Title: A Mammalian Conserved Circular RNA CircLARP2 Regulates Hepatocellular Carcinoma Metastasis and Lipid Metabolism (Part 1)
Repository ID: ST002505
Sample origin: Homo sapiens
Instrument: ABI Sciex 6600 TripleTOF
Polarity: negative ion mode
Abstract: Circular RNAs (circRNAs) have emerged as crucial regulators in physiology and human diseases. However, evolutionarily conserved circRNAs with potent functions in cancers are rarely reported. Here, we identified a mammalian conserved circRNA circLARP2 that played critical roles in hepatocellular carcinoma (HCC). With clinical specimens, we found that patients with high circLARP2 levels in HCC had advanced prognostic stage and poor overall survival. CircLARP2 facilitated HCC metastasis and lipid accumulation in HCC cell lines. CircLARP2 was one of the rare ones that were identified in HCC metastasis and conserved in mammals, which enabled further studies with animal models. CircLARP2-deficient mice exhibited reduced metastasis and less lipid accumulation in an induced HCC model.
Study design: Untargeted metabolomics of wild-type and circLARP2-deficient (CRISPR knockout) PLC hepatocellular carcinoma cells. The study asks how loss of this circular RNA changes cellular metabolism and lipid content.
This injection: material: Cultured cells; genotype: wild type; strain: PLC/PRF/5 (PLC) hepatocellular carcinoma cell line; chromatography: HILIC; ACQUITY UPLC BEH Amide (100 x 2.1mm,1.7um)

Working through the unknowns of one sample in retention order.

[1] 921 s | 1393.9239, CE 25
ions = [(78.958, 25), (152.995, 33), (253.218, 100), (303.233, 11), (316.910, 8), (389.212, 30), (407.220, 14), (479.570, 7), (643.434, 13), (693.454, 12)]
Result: A weak lead: CL 68:7, C77H136O17P2, [M-H]-. A better scan would help confirm this.
Peaks: 152.995 C3H6O5P-; 253.218 C16H29O2-; 303.233 C20H31O2-; 389.212 C19H34O6P-

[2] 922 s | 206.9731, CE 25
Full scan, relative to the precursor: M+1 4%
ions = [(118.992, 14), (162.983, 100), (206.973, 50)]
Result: Reads as inorganic or metal-containing ion.

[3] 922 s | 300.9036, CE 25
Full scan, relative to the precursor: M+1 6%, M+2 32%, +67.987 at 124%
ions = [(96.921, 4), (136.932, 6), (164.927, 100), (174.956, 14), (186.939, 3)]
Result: Reads as inorganic or metal-containing ion.

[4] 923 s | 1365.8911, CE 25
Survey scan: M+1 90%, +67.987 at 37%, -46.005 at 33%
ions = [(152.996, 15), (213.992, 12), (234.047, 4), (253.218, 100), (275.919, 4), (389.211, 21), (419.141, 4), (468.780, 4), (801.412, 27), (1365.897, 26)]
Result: Ion formula probably C73H132NaO17P2-. Likely class: Glycerophospholipids. This ion alone may not settle the call.
Peaks: 253.218 C16H29O2-; 1365.897 C73H132NaO17P2- precursor

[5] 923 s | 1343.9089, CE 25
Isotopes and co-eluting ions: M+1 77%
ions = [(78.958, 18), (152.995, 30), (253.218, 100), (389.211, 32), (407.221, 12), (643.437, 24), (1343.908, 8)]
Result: Likely formula C73H134O17P2 ([M-H]-, ion C73H133O17P2-). Likely class: Glycerophospholipids.
Peaks: 152.995 C3H6O5P-; 253.218 C16H29O2-; 389.211 C19H34O6P-; 407.221 C19H36O7P-; 1343.908 C73H133O17P2- precursor

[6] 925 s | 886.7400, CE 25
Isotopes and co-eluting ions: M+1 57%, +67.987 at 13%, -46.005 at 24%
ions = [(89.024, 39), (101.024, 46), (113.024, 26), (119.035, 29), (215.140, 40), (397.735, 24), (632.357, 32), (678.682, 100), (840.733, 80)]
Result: Ion formula probably C51H100NO10-.
Peaks: 89.024 C3H5O3-; 101.024 C4H5O3-; 113.024 C5H5O3-; 119.035 C4H7O4-; 840.733 C50H98NO8-

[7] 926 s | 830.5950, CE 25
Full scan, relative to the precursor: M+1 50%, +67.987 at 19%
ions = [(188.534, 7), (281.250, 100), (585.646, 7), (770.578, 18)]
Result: Probably PC 36:2, C44H84NO8P, as [M+HCOO]-.
Peaks: 281.250 C18H33O2-

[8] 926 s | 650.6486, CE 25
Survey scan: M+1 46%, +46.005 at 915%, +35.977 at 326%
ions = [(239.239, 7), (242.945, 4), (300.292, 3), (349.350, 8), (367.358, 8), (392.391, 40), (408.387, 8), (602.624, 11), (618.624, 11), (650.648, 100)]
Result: A weak lead: Cer 42:0;O2, C42H85NO3, [M-H]-.
Peaks: 239.239 C16H31O-; 300.292 C18H38NO2-; 367.358 C24H47O2-; 392.391 C26H50NO-; 650.648 C42H84NO3- precursor

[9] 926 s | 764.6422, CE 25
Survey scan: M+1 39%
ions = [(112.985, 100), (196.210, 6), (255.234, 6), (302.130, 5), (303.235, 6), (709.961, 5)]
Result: Composition C44H85F3NO5-; not identified further. This ion alone may not settle the call.

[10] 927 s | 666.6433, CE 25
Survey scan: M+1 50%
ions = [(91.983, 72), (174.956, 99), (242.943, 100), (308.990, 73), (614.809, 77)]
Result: Ion formula probably C42H84NO4-. A better scan would help confirm this. Much of the strong signal is not assigned to this ion.

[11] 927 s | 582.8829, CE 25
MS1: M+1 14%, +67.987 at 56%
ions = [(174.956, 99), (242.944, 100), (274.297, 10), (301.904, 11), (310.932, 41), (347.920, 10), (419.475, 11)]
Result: Reads as inorganic or metal-containing ion. A better scan would help confirm this.

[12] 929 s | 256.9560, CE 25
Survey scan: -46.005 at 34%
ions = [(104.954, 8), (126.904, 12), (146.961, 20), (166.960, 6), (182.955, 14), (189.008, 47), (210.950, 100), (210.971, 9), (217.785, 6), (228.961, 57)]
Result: Reads as inorganic or metal-containing ion.

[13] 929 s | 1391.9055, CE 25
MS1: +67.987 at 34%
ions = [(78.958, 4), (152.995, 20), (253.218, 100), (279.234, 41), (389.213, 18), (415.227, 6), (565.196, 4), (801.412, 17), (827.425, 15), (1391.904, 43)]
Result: A weak lead: CL 66:5, C75H136O17P2, [M+Na-2H]-. This ion alone may not settle the call.
Peaks: 253.218 C16H29O2-; 279.234 C18H31O2-; 389.213 C26H29O3-; 1391.904 C75H134NaO17P2- precursor

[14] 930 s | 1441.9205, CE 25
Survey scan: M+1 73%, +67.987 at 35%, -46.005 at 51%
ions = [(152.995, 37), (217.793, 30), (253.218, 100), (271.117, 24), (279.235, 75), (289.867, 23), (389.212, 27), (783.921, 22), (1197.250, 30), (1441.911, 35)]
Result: Composition C79H136NaO17P2-; not identified further. This ion alone may not settle the call.

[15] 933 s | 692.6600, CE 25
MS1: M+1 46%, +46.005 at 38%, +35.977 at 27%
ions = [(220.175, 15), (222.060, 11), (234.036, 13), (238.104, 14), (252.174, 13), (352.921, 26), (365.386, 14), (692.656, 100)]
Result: Ion formula probably C44H86NO4-. This ion alone may not settle the call.

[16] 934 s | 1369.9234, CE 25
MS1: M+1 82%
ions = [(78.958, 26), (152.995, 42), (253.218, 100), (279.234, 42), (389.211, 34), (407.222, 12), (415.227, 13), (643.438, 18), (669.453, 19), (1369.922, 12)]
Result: Likely formula C75H136O17P2 ([M-H]-, ion C75H135O17P2-). Likely class: Glycerophospholipids.
Peaks: 152.995 C3H6O5P-; 253.218 C16H29O2-; 279.234 C18H31O2-; 389.211 C19H34O6P-; 407.222 C19H36O7P-; 415.227 C21H36O6P-; 1369.922 C75H135O17P2- precursor

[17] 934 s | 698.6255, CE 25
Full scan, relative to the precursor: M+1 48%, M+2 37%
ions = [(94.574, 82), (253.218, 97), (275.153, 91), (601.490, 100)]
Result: Ion formula probably C43H85ClNO3-. This ion alone may not settle the call.

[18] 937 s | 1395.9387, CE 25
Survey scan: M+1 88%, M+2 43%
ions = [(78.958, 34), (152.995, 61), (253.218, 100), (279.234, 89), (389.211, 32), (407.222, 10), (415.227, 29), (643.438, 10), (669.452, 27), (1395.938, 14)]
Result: Ion formula probably C77H137O17P2-.
Peaks: 152.995 C3H6O5P-; 253.218 C16H29O2-; 279.234 C18H31O2-; 389.211 C19H34O6P-; 407.222 C19H36O7P-; 415.227 C21H36O6P-; 1395.938 C77H137O17P2- precursor

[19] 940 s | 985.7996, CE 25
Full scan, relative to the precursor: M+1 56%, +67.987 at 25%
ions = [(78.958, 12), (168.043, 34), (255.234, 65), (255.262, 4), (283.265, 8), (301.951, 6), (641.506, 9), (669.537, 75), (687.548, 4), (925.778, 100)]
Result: Likely formula C55H109N2O7P ([M+HCOO]-, ion C56H110N2O9P-). Likely class: Sphingolipids.
Peaks: 168.043 C4H11NO4P-; 255.234 C16H31O2-; 283.265 C18H35O2-; 641.506 C36H70N2O5P-; 669.537 C38H74N2O5P-; 925.778 C54H106N2O7P-
Possible structures for C55H109N2O7P [M+HCOO]- (probability): CCCCCCCCCCCC=CC(OC(=O)CCCCCCCCCCCCCCC)C(COP(=O)([O-])OCC[N+](C)(C)C)NC(=O)CCCCCCCCCCCCCCCCC, p=9%; CCCCCCCCCCCCCC=CC(OC(=O)CCCCCCCCCCCCCCC)C(COP(=O)([O-])OCC[N+](C)(C)C)NC(=O)CCCCCCCCCCCCCCC, p=9%; not listed, p=82%

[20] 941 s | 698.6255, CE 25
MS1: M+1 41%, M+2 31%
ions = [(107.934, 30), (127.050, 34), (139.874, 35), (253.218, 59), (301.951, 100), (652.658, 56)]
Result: Reads as inorganic or metal-containing ion.

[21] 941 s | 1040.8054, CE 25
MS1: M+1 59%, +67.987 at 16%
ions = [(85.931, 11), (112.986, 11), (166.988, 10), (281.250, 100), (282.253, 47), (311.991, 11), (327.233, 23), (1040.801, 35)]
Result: Ion formula probably C60H112O11P-. What was isolated is the M+1 isotope of that ion.

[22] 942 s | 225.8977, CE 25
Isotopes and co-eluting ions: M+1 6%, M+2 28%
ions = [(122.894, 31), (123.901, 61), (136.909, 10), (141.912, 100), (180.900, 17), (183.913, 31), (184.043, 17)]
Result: Reads as inorganic or metal-containing ion.

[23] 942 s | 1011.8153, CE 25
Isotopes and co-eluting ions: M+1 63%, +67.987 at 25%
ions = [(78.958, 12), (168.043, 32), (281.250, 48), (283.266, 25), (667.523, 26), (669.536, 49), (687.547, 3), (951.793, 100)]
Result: Ion formula probably C58H112N2O9P-.
Peaks: 168.043 C4H11NO4P-; 281.250 C18H33O2-; 283.266 C18H35O2-; 669.536 C38H74N2O5P-; 951.793 C56H108N2O7P-
Possible structures for C57H111N2O7P [M+HCOO]- (probability): CCCCCCC=CCCCCCCCCCC(=O)OC(C=CCCCCCCCCCCCCC)C(COP(=O)([O-])OCC[N+](C)(C)C)NC(=O)CCCCCCCCCCCCCCC, p=16%; CCCCCCC=CCCCCCCCCCC(=O)OC(C=CCCCCCCCCCCC)C(COP(=O)([O-])OCC[N+](C)(C)C)NC(=O)CCCCCCCCCCCCCCCCC, p=8%; not listed, p=76%

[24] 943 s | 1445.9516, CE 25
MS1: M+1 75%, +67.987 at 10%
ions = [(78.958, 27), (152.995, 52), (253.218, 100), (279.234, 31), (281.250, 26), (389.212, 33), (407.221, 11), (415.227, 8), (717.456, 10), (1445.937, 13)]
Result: A weak lead: CL 72:9, C81H140O17P2, [M-H]-.
Peaks: 152.995 C3H6O5P-; 253.218 C16H29O2-; 279.234 C18H31O2-; 281.250 C18H33O2-; 389.212 C19H34O6P-; 407.221 C19H36O7P-; 415.227 C21H36O6P-; 1445.937 C81H139O17P2- precursor

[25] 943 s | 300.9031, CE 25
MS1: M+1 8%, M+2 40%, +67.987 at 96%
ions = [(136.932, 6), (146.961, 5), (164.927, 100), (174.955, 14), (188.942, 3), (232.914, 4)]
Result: Reads as inorganic or metal-containing ion.

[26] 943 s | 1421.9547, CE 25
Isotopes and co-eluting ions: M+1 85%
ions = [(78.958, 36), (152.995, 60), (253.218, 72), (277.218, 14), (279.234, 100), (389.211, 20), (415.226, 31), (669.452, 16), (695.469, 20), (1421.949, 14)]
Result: Likely formula C79H140O17P2 ([M-H]-, ion C79H139O17P2-).
Peaks: 152.995 C3H6O5P-; 253.218 C16H29O2-; 277.218 C18H29O2-; 279.234 C18H31O2-; 389.211 C19H34O6P-; 415.226 C21H36O6P-; 1421.949 C79H139O17P2- precursor

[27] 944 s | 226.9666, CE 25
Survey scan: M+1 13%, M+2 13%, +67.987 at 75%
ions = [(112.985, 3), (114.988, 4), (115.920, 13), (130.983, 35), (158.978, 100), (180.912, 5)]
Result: Reads as inorganic or metal-containing ion.

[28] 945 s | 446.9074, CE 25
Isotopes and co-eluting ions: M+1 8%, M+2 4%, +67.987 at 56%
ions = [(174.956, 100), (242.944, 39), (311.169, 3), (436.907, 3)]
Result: Reads as inorganic or metal-containing ion.

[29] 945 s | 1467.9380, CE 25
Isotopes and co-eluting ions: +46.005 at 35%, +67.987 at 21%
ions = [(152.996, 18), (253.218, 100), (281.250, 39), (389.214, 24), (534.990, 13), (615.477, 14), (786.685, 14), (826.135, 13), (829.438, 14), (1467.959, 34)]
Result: Ion formula probably C83H137O17P2-.
Peaks: 152.996 C3H6O5P-; 253.218 C16H29O2-; 281.250 C18H33O2-; 389.214 C26H29O3-

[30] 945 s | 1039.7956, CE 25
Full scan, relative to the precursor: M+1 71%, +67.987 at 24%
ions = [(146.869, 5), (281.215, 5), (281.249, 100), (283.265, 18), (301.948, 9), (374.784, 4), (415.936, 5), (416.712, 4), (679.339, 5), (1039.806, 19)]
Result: [M-H]- of C60H113O11P; a weak lead is CCCCCCCCC=CCCCCCCCCCC(=O)OC(COC(=O)CCCCCCCC=CCCCCCCCC)COP(=O)(O)OCC(CO)OC(=O)CCCCCCCCCCCCCCC or something close to it. Likely class: Glycerophospholipids. A better scan would help confirm this.
Peaks: 281.249 C18H33O2-; 283.265 C18H35O2-; 1039.806 C60H112O11P- precursor
Possible structures for C60H113O11P [M-H]- (probability): CCCCCCCCC=CCCCCCCCC(=O)OC(CO)COP(=O)(O)OCC(COC(=O)CCCCCCCCCCCCCCCCC)OC(=O)CCCCCCCC=CCCCCCCCC, p=26%; CCCCCCCCC=CCCCCCCCCCC(=O)OCC(COP(=O)(O)OCC(CO)OC(=O)CCCCCCCCCCCCCCC)OC(=O)CCCCCCCC=CCCCCCCCC, p=7%; CCCCCCCCC=CCCCCCCCCCC(=O)OC(COC(=O)CCCCCCCC=CCCCCCCCC)COP(=O)(O)OCC(CO)OC(=O)CCCCCCCCCCCCCCC, p=6%; not listed, p=61%

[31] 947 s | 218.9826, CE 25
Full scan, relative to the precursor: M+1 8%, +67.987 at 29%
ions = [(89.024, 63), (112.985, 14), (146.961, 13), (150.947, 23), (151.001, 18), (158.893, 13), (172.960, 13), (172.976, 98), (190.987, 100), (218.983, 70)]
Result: Reads as inorganic or metal-containing ion.

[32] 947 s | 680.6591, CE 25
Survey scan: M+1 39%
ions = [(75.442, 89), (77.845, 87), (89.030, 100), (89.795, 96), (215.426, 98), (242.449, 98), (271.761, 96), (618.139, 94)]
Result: Ion formula probably C43H86NO4-. A better scan would help confirm this. Much of the strong signal is not assigned to this ion.

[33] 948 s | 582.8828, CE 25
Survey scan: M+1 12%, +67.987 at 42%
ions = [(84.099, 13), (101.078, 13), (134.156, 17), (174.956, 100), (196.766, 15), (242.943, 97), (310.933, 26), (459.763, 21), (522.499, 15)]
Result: Reads as inorganic or metal-containing ion. A better scan would help confirm this.

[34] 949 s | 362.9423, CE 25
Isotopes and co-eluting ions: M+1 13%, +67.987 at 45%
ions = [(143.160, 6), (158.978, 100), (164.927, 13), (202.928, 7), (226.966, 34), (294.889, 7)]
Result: Reads as inorganic or metal-containing ion.
